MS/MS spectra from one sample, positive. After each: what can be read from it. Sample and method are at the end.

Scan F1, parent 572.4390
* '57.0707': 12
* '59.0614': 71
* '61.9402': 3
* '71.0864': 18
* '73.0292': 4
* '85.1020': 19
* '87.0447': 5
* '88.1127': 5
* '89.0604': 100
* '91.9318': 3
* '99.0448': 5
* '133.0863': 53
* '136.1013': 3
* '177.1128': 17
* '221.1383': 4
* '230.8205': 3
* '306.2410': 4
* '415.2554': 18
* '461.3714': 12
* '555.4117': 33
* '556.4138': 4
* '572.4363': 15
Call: [M+NH4]+ of C28H58O10; a weak lead is CCCCCCCCCCOCCOCCOCCOCCOCCOCCOCCOCCOCCO or something close to it. Likely class: Organooxygen compounds. Estimated probability 0.50. Eluted at 2.8 min.
Annotated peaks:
- 57.0707 C4H9+
- 71.0864 C5H11+
- 85.1020 C6H13+
- 87.0447 C4H7O2+
- 89.0604 C4H9O2+
- 99.0448 C5H7O2+
- 133.0863 C6H13O3+
- 177.1128 C8H17O4+
- 415.2554 C18H39O10+
- 555.4117 C28H59O10+
- 572.4363 C28H62NO10+ precursor
Ranked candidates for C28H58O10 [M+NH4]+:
- 50% CCCCCCCCCCOCCOCCOCCOCCOCCOCCOCCOCCOCCO
- 4% CC(C)CCCCCCCOCCOCCOCCOCCOCCOCCOCCOCCOCCO
- 46% other

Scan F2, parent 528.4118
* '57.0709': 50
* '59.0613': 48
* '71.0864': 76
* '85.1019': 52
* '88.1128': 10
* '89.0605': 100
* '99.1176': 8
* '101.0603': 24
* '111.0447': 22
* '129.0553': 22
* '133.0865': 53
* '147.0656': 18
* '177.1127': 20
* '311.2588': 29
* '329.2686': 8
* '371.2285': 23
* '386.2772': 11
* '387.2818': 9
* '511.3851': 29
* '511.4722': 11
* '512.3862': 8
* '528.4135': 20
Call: [M+NH4]+ of C26H54O9; a weak lead is CCCCCCCCCCOCCOCCOCCOCCOCCOCCOCCOCCO or something close to it. Likely class: Organooxygen compounds. Estimated probability 0.64. Eluted at 2.9 min.
Annotated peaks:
- 57.0709 C4H9+
- 71.0864 C5H11+
- 85.1019 C6H13+
- 89.0605 C4H9O2+
- 99.1176 C7H15+
- 101.0603 C5H9O2+
- 111.0447 C6H7O2+
- 129.0553 C6H9O3+
- 133.0865 C6H13O3+
- 147.0656 C6H11O4+
- 177.1127 C8H17O4+
- 371.2285 C16H35O9+
- 511.3851 C26H55O9+
- 528.4135 C26H58NO9+ precursor
Ranked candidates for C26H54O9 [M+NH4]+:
- 64% CCCCCCCCCCOCCOCCOCCOCCOCCOCCOCCOCCO
- 36% other

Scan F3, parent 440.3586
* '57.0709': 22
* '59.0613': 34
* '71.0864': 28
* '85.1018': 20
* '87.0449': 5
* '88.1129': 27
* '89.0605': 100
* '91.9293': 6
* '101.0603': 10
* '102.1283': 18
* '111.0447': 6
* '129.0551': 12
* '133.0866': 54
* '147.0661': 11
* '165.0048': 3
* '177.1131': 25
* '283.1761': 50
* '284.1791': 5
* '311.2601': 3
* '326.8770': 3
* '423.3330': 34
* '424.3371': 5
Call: Tentative composition C22H50NO7+. Likely class: Organooxygen compounds. Estimated probability 0.87. Eluted at 2.9 min.
Annotated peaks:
- 57.0709 C4H9+
- 71.0864 C5H11+
- 85.1018 C6H13+
- 87.0449 C4H7O2+
- 89.0605 C4H9O2+
- 101.0603 C5H9O2+
- 111.0447 C6H7O2+
- 129.0551 C6H9O3+
- 133.0866 C6H13O3+
- 147.0661 C6H11O4+
- 177.1131 C8H17O4+
- 283.1761 C12H27O7+
- 423.3330 C22H47O7+

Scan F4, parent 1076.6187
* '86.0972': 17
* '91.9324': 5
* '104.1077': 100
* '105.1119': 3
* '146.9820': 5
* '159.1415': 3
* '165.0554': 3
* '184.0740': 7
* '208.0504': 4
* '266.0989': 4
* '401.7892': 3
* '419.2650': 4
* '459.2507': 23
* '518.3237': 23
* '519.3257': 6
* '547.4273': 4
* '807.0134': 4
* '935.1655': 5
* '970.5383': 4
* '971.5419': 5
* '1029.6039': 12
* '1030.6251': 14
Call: By mass alone: 104.1077 C5H14NO+, 86.0972 C5H12N+. No formula scored well. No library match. Eluted at 3.9 min.

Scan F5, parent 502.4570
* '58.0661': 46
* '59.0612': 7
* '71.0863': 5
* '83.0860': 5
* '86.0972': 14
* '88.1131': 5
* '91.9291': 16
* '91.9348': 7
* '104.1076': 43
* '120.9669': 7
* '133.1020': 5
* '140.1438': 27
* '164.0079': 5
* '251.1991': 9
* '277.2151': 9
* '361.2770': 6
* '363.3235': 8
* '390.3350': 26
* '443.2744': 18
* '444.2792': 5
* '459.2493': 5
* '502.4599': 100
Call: By mass alone: 140.1438 C9H18N+, 133.1020 C10H13+, 104.1076 C5H14NO+, 88.1131 C5H14N+, 86.0972 C5H12N+, 83.0860 C6H11+, 71.0863 C5H11+, 59.0612 C2H7N2+, 58.0661 C3H8N+. No formula scored well. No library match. Eluted at 3.9 min.

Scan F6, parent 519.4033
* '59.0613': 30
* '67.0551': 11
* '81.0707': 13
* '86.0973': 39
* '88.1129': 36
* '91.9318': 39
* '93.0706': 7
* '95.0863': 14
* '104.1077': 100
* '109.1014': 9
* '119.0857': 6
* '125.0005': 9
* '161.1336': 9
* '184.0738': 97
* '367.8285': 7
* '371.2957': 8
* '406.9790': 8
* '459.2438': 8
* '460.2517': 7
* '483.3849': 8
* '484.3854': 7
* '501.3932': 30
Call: Neutral losses: H2O to 501.3932. By mass alone: 161.1336 C12H17+, 104.1077 C5H14NO+, 95.0863 C7H11+, 93.0706 C7H9+, 88.1129 C5H14N+, 86.0973 C5H12N+, 81.0707 C6H9+, 67.0551 C5H7+, 59.0613 C2H7N2+. No formula scored well. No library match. Eluted at 4.4 min.

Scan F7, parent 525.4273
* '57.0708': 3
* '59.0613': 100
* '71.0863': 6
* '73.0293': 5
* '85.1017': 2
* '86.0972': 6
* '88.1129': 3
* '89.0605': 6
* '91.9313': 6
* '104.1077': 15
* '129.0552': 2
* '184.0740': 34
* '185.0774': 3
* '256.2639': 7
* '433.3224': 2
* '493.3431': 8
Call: By mass alone: 104.1077 C5H14NO+, 89.0605 C4H9O2+, 86.0972 C5H12N+, 71.0863 C5H11+, 59.0613 C2H7N2+. No formula scored well. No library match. Eluted at 4.5 min.

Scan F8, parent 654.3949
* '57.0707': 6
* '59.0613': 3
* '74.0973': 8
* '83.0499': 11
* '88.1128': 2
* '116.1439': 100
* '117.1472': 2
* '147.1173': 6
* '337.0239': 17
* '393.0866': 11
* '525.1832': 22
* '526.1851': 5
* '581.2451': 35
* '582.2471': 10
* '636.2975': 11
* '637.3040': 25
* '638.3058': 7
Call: By mass alone: 116.1439 C7H18N+, 74.0973 C4H12N+, 57.0707 C4H9+. No formula scored well. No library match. Eluted at 4.7 min.

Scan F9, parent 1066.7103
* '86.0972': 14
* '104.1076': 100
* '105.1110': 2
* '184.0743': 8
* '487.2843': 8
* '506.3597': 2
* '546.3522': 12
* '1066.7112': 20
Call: By mass alone: 104.1076 C5H14NO+, 86.0972 C5H12N+. No formula scored well. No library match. Eluted at 4.9 min.

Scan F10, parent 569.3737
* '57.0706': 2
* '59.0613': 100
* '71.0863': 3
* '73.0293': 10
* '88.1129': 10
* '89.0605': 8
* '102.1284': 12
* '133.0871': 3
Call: By mass alone: 102.1284 C6H16N+, 89.0605 C4H9O2+, 88.1129 C5H14N+, 73.0293 C3H5O2+, 59.0613 C2H7N2+. Candidate ion formulas, none certain: C37H49N2O3+ (76% of fragment height). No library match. Eluted at 5.7 min.

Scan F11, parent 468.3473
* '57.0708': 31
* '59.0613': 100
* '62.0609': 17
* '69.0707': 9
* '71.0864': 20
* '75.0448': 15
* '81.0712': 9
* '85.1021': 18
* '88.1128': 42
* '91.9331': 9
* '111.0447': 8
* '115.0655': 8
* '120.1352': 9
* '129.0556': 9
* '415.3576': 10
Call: Tentative composition C25H51KNO4+. This ion alone may not settle the call. Estimated probability 0.74. Eluted at 5.7 min.
Annotated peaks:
- 57.0708 C4H9+
- 62.0609 C2H8NO+
- 69.0707 C5H9+
- 71.0864 C5H11+
- 75.0448 C3H7O2+
- 81.0712 C6H9+
- 85.1021 C6H13+
- 88.1128 C5H14N+
- 111.0447 C6H7O2+
- 129.0556 C6H9O3+

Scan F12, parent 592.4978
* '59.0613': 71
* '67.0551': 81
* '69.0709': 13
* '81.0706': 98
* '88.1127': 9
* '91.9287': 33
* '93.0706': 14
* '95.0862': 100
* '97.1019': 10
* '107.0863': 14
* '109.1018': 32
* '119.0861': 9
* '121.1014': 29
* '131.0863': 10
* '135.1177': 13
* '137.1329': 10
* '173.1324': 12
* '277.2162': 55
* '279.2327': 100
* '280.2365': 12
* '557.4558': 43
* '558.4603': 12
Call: By mass alone: 135.1177 C10H15+, 131.0863 C10H11+, 119.0861 C9H11+, 109.1018 C8H13+, 107.0863 C8H11+, 97.1019 C7H13+, 95.0862 C7H11+, 93.0706 C7H9+, 88.1127 C5H14N+, 81.0706 C6H9+, 69.0709 C5H9+, 67.0551 C5H7+, 59.0613 C2H7N2+. No formula scored well. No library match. Eluted at 5.9 min.

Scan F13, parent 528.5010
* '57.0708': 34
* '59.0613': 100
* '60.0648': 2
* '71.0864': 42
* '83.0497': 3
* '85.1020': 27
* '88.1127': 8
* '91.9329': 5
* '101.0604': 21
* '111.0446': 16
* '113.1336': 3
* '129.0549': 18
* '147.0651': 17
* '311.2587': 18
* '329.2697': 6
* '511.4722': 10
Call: Likely formula C32H62O4 ([M+NH4]+, ion C32H66NO4+). Likely class: Fatty Acyls. Estimated probability 0.91. Eluted at 6.0 min.
Annotated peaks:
- 57.0708 C4H9+
- 71.0864 C5H11+
- 85.1020 C6H13+
- 101.0604 C5H9O2+
- 111.0446 C6H7O2+
- 129.0549 C6H9O3+
- 147.0651 C6H11O4+
- 329.2697 C19H37O4+
- 511.4722 C32H63O4+
Ranked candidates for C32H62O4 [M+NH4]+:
- 16% bis(11-methyldodecyl) hexanedioate, CC(C)CCCCCCCCCCOC(=O)CCCCC(=O)OCCCCCCCCCCC(C)C
- 12% ditridecyl hexanedioate, CCCCCCCCCCCCCOC(=O)CCCCC(=O)OCCCCCCCCCCCCC
- 72% other

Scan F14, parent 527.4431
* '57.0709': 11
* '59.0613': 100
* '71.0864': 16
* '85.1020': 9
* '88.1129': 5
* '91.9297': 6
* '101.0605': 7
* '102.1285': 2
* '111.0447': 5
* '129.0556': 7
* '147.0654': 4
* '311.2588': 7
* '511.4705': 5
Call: Candidate ion formulas, none certain: C30H59N2O5+ (86% of fragment height). Assuming C30H59N2O5+: main product ions: 311.2588 C19H35O3+, 147.0654 C6H11O4+, 129.0556 C6H9O3+, 111.0447 C6H7O2+, 101.0605 C5H9O2+, 88.1129 C5H14N+, 85.1020 C6H13+, 71.0864 C5H11+, 59.0613 C2H7N2+, 57.0709 C4H9+. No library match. Eluted at 6.0 min.

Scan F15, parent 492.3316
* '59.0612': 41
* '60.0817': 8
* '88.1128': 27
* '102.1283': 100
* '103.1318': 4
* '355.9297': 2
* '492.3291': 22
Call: [M+Na]+ of C26H47NO6; probably CCCCCCCCCCCCCCCCCC(=O)OCC(O)COC(=O)C1CCC(=O)N1 or a near isomer. This ion alone may not settle the call. Estimated probability 0.70. Eluted at 6.1 min.
Annotated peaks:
- 60.0817 C3H10N+
- 88.1128 C5H14N+
- 102.1283 C6H16N+
- 492.3291 C26H47NNaO6+ precursor

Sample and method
Organism or sample type: Homo sapiens
Acquired on: Q-Exactive
Preparation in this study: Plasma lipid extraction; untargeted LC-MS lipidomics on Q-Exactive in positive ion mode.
Material: plasma
Clinical group: normal control
Method: positive mode LC-MS, Q-Exactive
Project: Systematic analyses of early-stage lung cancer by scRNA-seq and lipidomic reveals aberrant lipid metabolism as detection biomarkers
